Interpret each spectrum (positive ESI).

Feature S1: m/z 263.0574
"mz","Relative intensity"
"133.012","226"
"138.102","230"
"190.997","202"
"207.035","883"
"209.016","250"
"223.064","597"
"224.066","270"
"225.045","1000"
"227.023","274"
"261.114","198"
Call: Formula: undetermined. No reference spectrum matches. Eluted at 5.8 min.

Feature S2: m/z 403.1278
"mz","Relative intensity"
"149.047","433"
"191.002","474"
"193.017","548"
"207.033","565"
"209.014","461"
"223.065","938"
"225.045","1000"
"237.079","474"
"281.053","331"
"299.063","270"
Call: Losses from the precursor: C6H12O6 to 223.065. Formula: undetermined. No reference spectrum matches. Eluted at 5.8 min.

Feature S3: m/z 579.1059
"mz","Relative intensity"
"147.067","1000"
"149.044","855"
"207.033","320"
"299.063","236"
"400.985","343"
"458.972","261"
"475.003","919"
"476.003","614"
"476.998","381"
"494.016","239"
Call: Formula: undetermined. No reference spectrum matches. Eluted at 5.9 min.

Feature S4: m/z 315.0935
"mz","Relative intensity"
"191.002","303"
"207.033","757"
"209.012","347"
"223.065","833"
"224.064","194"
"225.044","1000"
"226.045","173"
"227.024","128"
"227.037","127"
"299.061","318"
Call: Reads as siloxane background ion. Eluted at 6.1 min.

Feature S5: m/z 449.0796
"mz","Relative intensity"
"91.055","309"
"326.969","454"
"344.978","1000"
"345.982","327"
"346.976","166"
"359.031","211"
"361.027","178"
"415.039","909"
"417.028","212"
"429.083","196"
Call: Small ions: 91.055 C7H7+. Formula: undetermined. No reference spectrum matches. Eluted at 6.1 min.

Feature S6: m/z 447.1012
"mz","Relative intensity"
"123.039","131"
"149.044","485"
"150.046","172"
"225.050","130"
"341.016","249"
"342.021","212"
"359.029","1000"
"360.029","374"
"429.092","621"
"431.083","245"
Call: Reads as siloxane background ion. Eluted at 6.9 min.

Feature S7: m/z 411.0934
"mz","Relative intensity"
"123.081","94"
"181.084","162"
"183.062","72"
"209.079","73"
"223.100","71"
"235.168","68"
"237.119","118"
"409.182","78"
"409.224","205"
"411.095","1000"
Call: Best ion formula, uncertain: C20H15F3N2NaO3+. This ion alone may not settle the call. Eluted at 7.7 min.

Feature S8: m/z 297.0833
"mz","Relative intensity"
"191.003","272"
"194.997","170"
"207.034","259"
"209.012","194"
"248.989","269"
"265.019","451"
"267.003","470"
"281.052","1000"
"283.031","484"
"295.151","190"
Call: Best ion formula, uncertain: C12H13F3N2NaO2+. A better scan would help confirm this. Some main peaks are unassigned, so the spectrum may be mixed. Eluted at 7.9 min.

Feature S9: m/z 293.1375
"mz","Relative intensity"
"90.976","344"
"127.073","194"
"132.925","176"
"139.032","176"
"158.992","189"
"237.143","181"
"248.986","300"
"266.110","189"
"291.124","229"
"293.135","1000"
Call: Formula: undetermined. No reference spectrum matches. Eluted at 8.1 min.

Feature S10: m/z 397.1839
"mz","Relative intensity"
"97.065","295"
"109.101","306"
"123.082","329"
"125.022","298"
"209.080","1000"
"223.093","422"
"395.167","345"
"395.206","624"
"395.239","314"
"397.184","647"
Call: Small ions: 109.101 C8H13+. Formula: undetermined. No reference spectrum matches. Eluted at 8.6 min.

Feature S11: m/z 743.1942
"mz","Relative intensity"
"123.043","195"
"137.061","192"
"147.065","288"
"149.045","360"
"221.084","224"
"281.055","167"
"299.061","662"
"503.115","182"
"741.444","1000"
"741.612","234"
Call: Reads as siloxane background ion. A better scan would help confirm this. Eluted at 8.9 min.

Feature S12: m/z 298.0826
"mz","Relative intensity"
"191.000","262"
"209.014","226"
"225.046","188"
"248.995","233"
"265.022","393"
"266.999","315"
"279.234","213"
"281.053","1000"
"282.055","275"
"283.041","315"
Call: Formula: undetermined. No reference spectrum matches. Eluted at 9.4 min.

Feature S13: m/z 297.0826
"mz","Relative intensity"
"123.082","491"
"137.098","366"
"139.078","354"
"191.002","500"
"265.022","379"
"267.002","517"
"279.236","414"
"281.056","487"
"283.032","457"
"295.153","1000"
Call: Formula: undetermined. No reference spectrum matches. Eluted at 9.9 min.

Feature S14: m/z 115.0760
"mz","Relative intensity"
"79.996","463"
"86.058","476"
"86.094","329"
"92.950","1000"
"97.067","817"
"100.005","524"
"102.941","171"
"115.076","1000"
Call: Ion C6H11O2+, likely [M+H]+ of C6H10O2; structure open. Eluted at 9.9 min.

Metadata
Sample origin: Eggerthella lenta
Mass spectrometer: maXis
Preparation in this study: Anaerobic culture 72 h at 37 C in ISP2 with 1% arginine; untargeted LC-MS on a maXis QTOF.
Medium: ISP2 with 1% arginine
Time: 72 h
Strain: A2
Method: maXis
Setting: anaerobic, 37 C
Study: UCSF E lenta cultures of 30 isolates
